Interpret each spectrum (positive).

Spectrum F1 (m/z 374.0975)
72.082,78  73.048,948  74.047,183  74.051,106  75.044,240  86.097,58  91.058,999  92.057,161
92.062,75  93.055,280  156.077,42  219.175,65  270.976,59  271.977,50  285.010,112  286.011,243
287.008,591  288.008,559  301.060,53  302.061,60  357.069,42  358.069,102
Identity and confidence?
Fragments with one fitting formula: 93.055 C3H9O3+, 86.097 C5H12N+, 75.044 C3H7O2+, 72.082 C4H10N+. It comes off at 10.3 min.

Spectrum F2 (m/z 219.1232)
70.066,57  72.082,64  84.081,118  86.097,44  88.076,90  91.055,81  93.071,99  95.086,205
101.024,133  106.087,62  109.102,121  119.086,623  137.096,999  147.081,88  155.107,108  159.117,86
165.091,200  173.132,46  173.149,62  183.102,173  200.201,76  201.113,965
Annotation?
Neutral losses: H2O to 201.113, 2 H2O to 183.102, 3 H2O to 165.091, CH2O2 + H2O to 155.107. Fragments with one fitting formula: 109.102 C8H13+, 101.024 C4H5O3+, 95.086 C7H11+, 88.076 C4H10NO+, 84.081 C5H10N+, 72.082 C4H10N+, 70.066 C4H8N+. It comes off at 9.8 min.

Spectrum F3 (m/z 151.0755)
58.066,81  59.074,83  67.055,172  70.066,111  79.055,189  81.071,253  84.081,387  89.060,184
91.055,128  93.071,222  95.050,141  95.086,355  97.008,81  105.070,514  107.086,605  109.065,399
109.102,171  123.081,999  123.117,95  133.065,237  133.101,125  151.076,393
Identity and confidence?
Neutral losses: CO to 123.081, C2H2O to 109.065, CO2 to 107.086, CH2O2 to 105.070. Fragments with one fitting formula: 123.081 C8H11O+, 109.065 C7H9O+, 107.086 C8H11+, 105.070 C8H9+, 95.086 C7H11+, 95.050 C6H7O+, 93.071 C7H9+, 91.055 C7H7+, 89.060 C4H9O2+, 81.071 C6H9+, 79.055 C6H7+, 70.066 C4H8N+, 67.055 C5H7+, 58.066 C3H8N+. Commonly read as 89.060 (polyethylene glycol unit), though other structures fit. It comes off at 9.5 min.

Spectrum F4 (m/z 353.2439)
70.066,50(C4H8N+)  72.082,36(C4H10N+)  84.081,143(C5H10N+)  86.097,38(C5H12N+)  110.072,33  116.071,38(C5H10NO2+)  130.087,116(C6H12NO2+)  176.074,43
178.086,36(C10H12NO2+)  206.154,31(C13H20NO+)  208.061,78  213.123,37  224.092,61(C11H14NO4+)  224.165,61(C13H22NO2+)  272.129,55  272.201,32
290.140,29  290.212,98(C18H28NO2+)  307.163,42  308.224,38(C18H30NO3+)  335.234,234(C19H31N2O3+)  353.244,999(precursor)
Which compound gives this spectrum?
Ion formula C19H33N2O4+; adduct and structure open. Likely class: Carboxylic acids and derivatives. This scan alone may not settle the call. (p = 0.96). It comes off at 9.8 min.
Ranked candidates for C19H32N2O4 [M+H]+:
CC(C)CC(=NCCCCC(N)C(=O)O)C1=C(O)CC(C)(C)CC1=O 12%
something else 88%

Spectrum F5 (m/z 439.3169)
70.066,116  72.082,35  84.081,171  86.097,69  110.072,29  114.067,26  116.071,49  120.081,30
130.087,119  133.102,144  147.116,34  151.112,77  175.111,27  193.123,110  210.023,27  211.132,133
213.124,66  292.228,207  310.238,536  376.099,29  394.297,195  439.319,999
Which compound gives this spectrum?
Neutral losses: CH3NO to 394.297. Candidate ion formulas, none certain: C24H43N2O5+ 0.69. Assuming C24H43N2O5+: fragments: 394.297 C23H40NO4+, 310.238 C18H32NO3+, 292.228 C18H30NO2+, 213.124 C10H17N2O3+, 193.123 C12H17O2+, 151.112 C10H15O+, 133.102 C10H13+, 130.087 C6H12NO2+, 120.081 C8H10N+, 116.071 C5H10NO2+, 86.097 C5H12N+, 84.081 C5H10N+, 72.082 C4H10N+, 70.066 C4H8N+. It comes off at 10.3 min.

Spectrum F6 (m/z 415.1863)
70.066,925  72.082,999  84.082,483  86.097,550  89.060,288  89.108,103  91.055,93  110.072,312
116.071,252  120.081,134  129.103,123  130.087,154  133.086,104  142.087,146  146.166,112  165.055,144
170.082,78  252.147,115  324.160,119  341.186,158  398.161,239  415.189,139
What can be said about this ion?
Neutral losses: NH3 to 398.161, C2H2O3 to 341.186. Candidate ion formulas, none certain: C22H27N2O6+ 0.87. If right, neutral C22H26N2O6, [M+H]+. Assuming C22H27N2O6+: peaks explained: 398.161 C22H24NO6+, 341.186 C20H25N2O3+, 324.160 C20H22NO3+, 170.082 C8H12NO3+, 165.055 C9H9O3+, 142.087 C7H12NO2+, 130.087 C6H12NO2+, 129.103 C6H13N2O+, 120.081 C8H10N+, 116.071 C5H10NO2+, 91.055 C7H7+, 89.108 C4H13N2+, 86.097 C5H12N+, 84.082 C5H10N+, 72.082 C4H10N+, 70.066 C4H8N+. It comes off at 9.9 min.

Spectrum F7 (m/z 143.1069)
54.035,165  55.055,842(C4H7+)  69.034,131(C4H5O+)  69.071,920(C5H9+)  71.050,322(C4H7O+)  72.082,166  79.055,225(C6H7+)  81.071,203(C6H9+)
83.050,251(C5H7O+)  83.086,865(C6H11+)  84.960,270  85.029,241(C4H5O2+)  85.065,242(C5H9O+)  97.065,999(C6H9O+)  97.102,994(C7H13+)  107.086,311(C8H11+)
115.076,186(C6H11O2+)  120.024,811  125.060,321  125.071,204  125.096,486(C8H13O+)  143.107,228(precursor)
What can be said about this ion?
Ion C8H15O2+, likely [M+H]+ of C8H14O2; structure open. (p = 0.82). It comes off at 10.0 min.

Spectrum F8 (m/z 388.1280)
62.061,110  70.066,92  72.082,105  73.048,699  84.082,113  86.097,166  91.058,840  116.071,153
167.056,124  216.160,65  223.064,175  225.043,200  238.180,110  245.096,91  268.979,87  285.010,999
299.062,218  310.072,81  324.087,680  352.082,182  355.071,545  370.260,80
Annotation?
Reads as siloxane background ion. (p = 0.95). It comes off at 10.2 min.

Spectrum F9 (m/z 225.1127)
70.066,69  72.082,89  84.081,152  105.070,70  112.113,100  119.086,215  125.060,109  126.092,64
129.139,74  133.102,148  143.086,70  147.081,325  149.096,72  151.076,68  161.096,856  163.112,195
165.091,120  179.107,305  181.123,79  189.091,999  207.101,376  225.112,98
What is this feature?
Neutral losses: 2 H2O to 189.091, CH2O2 to 179.107, C2H4O2 to 165.091, CH2O2 + H2O to 161.096. Fragments with one fitting formula: 133.102 C10H13+, 125.060 C7H9O2+, 119.086 C9H11+, 105.070 C8H9+, 84.081 C5H10N+, 72.082 C4H10N+, 70.066 C4H8N+. Commonly read as 84.081 (lysine or pipecolate immonium), though other structures fit. It comes off at 9.7 min.

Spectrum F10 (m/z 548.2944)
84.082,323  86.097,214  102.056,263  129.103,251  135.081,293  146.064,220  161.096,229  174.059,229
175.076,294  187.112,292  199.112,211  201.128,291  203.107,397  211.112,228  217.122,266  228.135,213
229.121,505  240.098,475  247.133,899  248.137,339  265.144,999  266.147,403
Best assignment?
Fragments with one fitting formula: 129.103 C6H13N2O+, 102.056 C4H8NO2+, 86.097 C5H12N+, 84.082 C5H10N+. Commonly read as 86.097 (leucine or isoleucine immonium), 84.082 (lysine or pipecolate immonium), though other structures fit. It comes off at 9.9 min.

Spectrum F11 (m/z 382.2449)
70.066,141(C4H8N+)  72.082,81(C4H10N+)  84.082,115(C5H10N+)  86.097,252(C5H12N+)  110.072,999(C5H8N3+)  116.071,85(C5H10NO2+)  138.067,124(C6H8N3O+)  178.134,105(C10H16N3+)
223.156,931(C11H19N4O+)  224.152,108(C10H18N5O+)  242.163,79(C10H20N5O2+)  251.151,719(C12H19N4O2+)  254.163,130(C11H20N5O2+)  256.178,127(C11H22N5O2+)  270.158,117(C11H20N5O3+)  271.170,81
272.173,248(C11H22N5O3+)  274.189,125(C11H24N5O3+)  300.168,219(C12H22N5O4+)  318.179,186  364.183,84  382.243,84(precursor)
What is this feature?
[M+H]+ of C18H31N5O4; a weak lead is CCC(C)C(NC(=O)C(N)Cc1cnc[nH]1)C(=O)NC(CC(C)C)C(=O)O or something close to it. Likely class: Polypeptides. (p = 0.51). It comes off at 9.9 min.

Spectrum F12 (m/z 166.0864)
60.057,161  70.066,429(C4H8N+)  71.050,27  72.082,65  84.082,78(C5H10N+)  93.070,33  103.055,29  107.050,25
107.086,37  112.088,52  112.113,30  116.071,40  120.081,999(C8H10N+ phenylalanine immonium)  121.102,33  124.048,35  131.049,31
134.125,28  149.045,56  149.060,31  149.096,27  158.093,25  166.087,62(precursor)
Best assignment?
Likely Phenylalanine, NC(Cc1ccccc1)C(=O)O (C9H11NO2, [M+H]+). (p = 0.78). It comes off at 9.6 min.
Ranked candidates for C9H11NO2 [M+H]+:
Phenylalanine, NC(Cc1ccccc1)C(=O)O 78%
something else 22%

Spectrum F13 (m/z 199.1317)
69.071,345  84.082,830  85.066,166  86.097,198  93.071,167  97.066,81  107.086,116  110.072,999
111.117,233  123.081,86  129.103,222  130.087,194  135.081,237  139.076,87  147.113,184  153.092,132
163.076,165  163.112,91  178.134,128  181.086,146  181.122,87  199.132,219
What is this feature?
Fragments with one fitting formula: 130.087 C6H12NO2+, 123.081 C8H11O+, 111.117 C8H15+, 110.072 C5H8N3+, 107.086 C8H11+, 97.066 C6H9O+, 93.071 C7H9+, 85.066 C5H9O+. Commonly read as 110.072 (histidine immonium), though other structures fit. It comes off at 9.7 min.

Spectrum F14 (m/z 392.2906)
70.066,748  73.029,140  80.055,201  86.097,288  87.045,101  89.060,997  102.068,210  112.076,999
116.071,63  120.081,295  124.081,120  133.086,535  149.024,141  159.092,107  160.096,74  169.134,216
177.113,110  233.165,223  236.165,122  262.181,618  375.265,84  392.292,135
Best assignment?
Fragments with one fitting formula: 159.092 C10H11N2+, 120.081 C8H10N+, 116.071 C5H10NO2+, 112.076 C6H10NO+, 89.060 C4H9O2+, 87.045 C4H7O2+, 86.097 C5H12N+, 73.029 C3H5O2+, 70.066 C4H8N+. Commonly read as 120.081 (phenylalanine immonium), 89.060 (polyethylene glycol unit), 86.097 (leucine or isoleucine immonium), though other structures fit. It comes off at 10.4 min.

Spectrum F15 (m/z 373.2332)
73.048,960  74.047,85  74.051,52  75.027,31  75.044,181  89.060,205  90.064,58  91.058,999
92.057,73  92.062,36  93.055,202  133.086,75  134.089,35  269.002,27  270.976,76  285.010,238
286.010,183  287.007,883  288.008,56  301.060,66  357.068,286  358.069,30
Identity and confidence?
Ion formula probably C18H33N2O6+. This scan alone may not settle the call. Some main peaks are unassigned, so the spectrum may be mixed. It comes off at 9.5 min.

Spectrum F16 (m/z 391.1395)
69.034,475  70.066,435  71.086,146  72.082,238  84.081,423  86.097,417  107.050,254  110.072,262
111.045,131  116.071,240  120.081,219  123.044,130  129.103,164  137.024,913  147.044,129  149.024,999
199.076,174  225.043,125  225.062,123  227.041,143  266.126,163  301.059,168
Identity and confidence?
Fragments with one fitting formula: 123.044 C7H7O2+, 120.081 C8H10N+, 116.071 C5H10NO2+, 111.045 C6H7O2+, 110.072 C5H8N3+, 107.050 C7H7O+, 86.097 C5H12N+, 84.081 C5H10N+, 72.082 C4H10N+, 71.086 C5H11+, 70.066 C4H8N+, 69.034 C4H5O+. Commonly read as 120.081 (phenylalanine immonium), 110.072 (histidine immonium), 86.097 (leucine or isoleucine immonium), though other structures fit. It comes off at 9.8 min.

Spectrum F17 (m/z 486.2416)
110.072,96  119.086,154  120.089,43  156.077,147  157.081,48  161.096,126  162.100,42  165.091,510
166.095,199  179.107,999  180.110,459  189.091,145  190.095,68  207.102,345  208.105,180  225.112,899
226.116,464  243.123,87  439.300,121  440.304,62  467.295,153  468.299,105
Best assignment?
Ion formula probably C24H37O10+. What was isolated is the M+1 isotope of that ion. (p = 0.86). It comes off at 10.3 min.

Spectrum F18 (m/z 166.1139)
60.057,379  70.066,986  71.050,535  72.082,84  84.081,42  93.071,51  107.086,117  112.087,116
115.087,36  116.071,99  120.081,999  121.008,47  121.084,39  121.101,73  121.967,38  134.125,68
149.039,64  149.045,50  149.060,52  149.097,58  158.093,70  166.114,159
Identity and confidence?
Unassigned. It comes off at 9.5 min.

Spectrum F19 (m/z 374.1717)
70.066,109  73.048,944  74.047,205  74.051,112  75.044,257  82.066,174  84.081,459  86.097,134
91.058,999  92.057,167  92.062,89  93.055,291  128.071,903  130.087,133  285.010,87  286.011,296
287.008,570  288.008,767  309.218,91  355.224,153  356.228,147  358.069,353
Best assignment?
Ion formula C19H24N3O5+; adduct and structure open. This scan alone may not settle the call. Some main peaks are unassigned, so the spectrum may be mixed. It comes off at 9.7 min.

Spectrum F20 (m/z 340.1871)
70.066,109(C4H8N+)  72.082,69(C4H10N+)  84.082,144(C5H10N+)  86.097,104(C5H12N+)  110.072,76(C5H8N3+)  116.071,74(C5H10NO2+)  120.081,32  126.055,31
129.103,30  130.087,37  134.097,999(C9H12N+)  146.166,40  163.039,25  188.071,31  195.113,48(C10H15N2O2+)  197.129,59(C10H17N2O2+)
209.081,43(C11H13O4+)  223.109,33  241.028,63  241.119,68(C11H17N2O4+)  294.182,26  322.249,40
What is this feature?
Ion C16H26N3O5+, likely [M+H]+ of C16H25N3O5; structure open. (p = 0.77). It comes off at 9.8 min.

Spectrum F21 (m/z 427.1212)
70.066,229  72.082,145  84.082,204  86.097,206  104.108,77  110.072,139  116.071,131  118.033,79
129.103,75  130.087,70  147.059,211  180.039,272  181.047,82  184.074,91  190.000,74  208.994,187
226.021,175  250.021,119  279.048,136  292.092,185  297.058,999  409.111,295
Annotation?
Fragments with one fitting formula: 130.087 C6H12NO2+, 129.103 C6H13N2O+, 116.071 C5H10NO2+, 110.072 C5H8N3+, 104.108 C5H14NO+, 86.097 C5H12N+, 84.082 C5H10N+, 72.082 C4H10N+, 70.066 C4H8N+. Commonly read as 84.082 (lysine or pipecolate immonium), 70.066 (proline immonium), though other structures fit. Candidate ion formulas, none certain: C15H19N6O9+ 0.15; C15H27N2O8S2+ 0.09. It comes off at 9.7 min.

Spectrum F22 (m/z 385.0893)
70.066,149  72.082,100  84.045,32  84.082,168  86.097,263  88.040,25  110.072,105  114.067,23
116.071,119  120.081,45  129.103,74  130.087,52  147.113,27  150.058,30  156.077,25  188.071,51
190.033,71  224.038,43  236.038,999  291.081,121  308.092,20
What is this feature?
Fragments with one fitting formula: 130.087 C6H12NO2+, 129.103 C6H13N2O+, 116.071 C5H10NO2+, 110.072 C5H8N3+, 86.097 C5H12N+, 84.082 C5H10N+, 72.082 C4H10N+, 70.066 C4H8N+. Commonly read as 86.097 (leucine or isoleucine immonium), 84.082 (lysine or pipecolate immonium), though other structures fit. It comes off at 9.7 min.

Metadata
Organism: Mus musculus
Instrument: Q-Exactive
Study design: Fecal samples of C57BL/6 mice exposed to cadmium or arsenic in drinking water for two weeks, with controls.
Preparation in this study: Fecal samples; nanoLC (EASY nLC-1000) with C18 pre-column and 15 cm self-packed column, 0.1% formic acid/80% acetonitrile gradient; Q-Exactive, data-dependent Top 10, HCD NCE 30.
Strain: C57BL/6
Material: feces
Medium: drinking water
Method: nanoLC Q-Exactive positive DDA
Time: 2 weeks exposure
Dataset: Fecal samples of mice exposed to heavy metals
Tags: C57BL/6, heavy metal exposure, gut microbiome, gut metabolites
